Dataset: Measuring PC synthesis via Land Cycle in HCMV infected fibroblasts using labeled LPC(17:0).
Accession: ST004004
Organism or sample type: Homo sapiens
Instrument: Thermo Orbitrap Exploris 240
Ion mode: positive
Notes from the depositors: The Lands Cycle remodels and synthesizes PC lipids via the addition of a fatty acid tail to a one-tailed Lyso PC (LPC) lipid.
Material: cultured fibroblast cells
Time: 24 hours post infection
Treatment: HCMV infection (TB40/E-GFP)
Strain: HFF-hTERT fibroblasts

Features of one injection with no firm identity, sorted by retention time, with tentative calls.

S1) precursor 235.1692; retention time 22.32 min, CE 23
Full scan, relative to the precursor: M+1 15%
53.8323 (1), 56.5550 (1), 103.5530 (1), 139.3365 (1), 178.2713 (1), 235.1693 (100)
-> Best ion formula, uncertain: C15H23O2+. This scan alone may not settle the call.

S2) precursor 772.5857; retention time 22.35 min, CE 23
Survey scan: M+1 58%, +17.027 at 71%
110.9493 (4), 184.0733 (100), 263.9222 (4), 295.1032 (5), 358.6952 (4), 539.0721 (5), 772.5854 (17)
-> Best ion formula, uncertain: C43H83NO8P+. Class: Glycerophospholipids.
Peak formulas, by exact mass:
- 772.5854 = precursor
- 184.0733 = C5H15NO4P+

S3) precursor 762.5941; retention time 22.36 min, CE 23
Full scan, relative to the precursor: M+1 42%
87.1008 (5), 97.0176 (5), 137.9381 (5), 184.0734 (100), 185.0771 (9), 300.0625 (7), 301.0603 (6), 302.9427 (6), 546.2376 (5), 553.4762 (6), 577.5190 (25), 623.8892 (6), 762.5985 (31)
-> A weak lead: PC 34:1, C42H82NO8P, [M+H]+. The selected precursor is its M+2 isotope peak.

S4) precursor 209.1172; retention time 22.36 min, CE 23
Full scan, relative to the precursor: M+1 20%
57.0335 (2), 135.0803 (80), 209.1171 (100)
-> Composition C12H17O3+; not identified further. This scan alone may not settle the call.
Peak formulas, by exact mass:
- 209.1171 = precursor
- 135.0803 = C9H11O+ loss of C3H6O2

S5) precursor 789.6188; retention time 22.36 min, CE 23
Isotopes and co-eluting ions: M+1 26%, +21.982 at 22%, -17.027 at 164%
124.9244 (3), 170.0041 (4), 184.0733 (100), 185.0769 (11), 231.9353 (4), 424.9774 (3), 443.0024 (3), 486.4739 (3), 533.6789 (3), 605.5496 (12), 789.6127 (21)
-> [M+H]+ of PC 36:1, C44H86NO8P. The selected precursor is its M+1 isotope peak.

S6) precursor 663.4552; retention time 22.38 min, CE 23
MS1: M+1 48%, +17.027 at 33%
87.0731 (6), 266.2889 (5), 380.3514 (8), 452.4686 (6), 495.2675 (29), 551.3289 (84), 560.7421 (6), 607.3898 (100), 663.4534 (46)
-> Likely Tris(2,4-di-tert-butylphenyl)phosphate, CC(C)(C)c1ccc(OP(=O)(Oc2ccc(C(C)(C)C)cc2C(C)(C)C)Oc2ccc(C(C)(C)C)cc2C(C)(C)C)c(C(C)(C)C)c1 (C42H63O4P, [M+H]+). Class: Organic phosphoric acids and derivatives.
Chance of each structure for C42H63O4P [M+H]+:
- Tris(2,4-di-tert-butylphenyl)phosphate, CC(C)(C)c1ccc(OP(=O)(Oc2ccc(C(C)(C)C)cc2C(C)(C)C)Oc2ccc(C(C)(C)C)cc2C(C)(C)C)c(C(C)(C)C)c1 (77%)
- not listed (23%)
Peak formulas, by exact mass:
- 663.4534 = precursor
- 607.3898 = C38H56O4P+ loss of C4H8
- 551.3289 = C34H48O4P+

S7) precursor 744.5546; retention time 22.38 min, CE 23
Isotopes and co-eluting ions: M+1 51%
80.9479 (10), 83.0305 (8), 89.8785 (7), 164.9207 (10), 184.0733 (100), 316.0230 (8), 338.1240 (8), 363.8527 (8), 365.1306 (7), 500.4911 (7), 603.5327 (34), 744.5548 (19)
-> Best ion formula, uncertain: C41H79NO8P+.
Peak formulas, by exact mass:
- 744.5548 = precursor
- 603.5327 = C39H71O4+
- 184.0733 = C5H15NO4P+

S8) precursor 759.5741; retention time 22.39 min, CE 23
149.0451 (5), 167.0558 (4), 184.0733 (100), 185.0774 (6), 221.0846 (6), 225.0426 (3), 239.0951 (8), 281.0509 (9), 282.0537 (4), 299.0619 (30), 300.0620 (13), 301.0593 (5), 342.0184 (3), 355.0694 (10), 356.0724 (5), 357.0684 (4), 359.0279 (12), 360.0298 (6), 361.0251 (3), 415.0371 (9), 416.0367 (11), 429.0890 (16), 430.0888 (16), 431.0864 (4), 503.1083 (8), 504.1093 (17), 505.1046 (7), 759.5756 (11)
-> Probably PC 34:2, C42H80NO8P, as [M+H]+. The selected precursor is its M+1 isotope peak. The spectrum may be mixed.

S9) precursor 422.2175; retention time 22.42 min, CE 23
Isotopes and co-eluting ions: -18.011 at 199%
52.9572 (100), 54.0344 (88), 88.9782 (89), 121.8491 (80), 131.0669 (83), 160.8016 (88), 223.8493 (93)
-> Best ion formula, uncertain: C22H32NO7+. This scan alone may not settle the call. Some main peaks are unassigned, so the spectrum may be mixed.

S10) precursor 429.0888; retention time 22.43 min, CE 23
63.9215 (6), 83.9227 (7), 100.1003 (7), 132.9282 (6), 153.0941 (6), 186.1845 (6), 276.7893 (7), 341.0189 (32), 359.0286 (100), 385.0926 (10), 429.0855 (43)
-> Reads as siloxane background ion. This scan alone may not settle the call. The spectrum may be mixed.

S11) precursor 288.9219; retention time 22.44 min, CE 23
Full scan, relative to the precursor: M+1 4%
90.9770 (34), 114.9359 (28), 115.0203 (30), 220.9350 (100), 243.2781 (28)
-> Reads as inorganic or metal-containing ion.

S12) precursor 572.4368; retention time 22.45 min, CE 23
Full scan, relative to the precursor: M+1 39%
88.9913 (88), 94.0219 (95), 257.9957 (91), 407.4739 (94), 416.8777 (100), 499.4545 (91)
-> Best ion formula, uncertain: C28H62NO10+. This scan alone may not settle the call. Some main peaks are unassigned, so the spectrum may be mixed.

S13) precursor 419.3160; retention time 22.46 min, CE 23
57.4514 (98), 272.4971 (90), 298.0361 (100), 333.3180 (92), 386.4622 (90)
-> Best ion formula, uncertain: C26H43O4+. This scan alone may not settle the call. Some main peaks are unassigned, so the spectrum may be mixed. The spectrum may be mixed.

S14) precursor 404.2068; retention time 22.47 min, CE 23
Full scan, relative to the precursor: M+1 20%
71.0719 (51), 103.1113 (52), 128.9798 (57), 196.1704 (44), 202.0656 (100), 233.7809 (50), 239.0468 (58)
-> Best ion formula, uncertain: C22H30NO6+. Another ion of the same compound would help confirm this.
Peak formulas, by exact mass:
- 202.0656 = C15H8N+
- 196.1704 = C12H22NO+
- 103.1113 = C6H15O+

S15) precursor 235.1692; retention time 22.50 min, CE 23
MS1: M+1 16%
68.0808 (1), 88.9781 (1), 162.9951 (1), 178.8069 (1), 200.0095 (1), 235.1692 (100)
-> Best ion formula, uncertain: C15H23O2+. This scan alone may not settle the call.

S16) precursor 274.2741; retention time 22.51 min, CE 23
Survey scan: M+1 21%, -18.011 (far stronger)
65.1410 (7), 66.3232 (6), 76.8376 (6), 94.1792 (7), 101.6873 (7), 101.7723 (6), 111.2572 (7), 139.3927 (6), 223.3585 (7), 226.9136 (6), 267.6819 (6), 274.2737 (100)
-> Best ion formula, uncertain: C16H36NO2+. This scan alone may not settle the call.

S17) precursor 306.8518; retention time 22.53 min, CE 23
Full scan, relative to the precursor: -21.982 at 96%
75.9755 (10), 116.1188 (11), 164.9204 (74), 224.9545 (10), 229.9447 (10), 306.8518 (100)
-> Reads as inorganic or metal-containing ion.

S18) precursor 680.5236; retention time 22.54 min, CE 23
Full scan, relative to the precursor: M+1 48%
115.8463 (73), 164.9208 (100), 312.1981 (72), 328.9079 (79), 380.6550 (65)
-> Reads as inorganic or metal-containing ion.

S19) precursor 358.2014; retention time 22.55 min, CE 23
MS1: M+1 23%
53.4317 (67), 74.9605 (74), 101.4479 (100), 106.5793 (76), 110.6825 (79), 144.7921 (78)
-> Best ion formula, uncertain: C21H28NO4+. This scan alone may not settle the call. Some main peaks are unassigned, so the spectrum may be mixed.
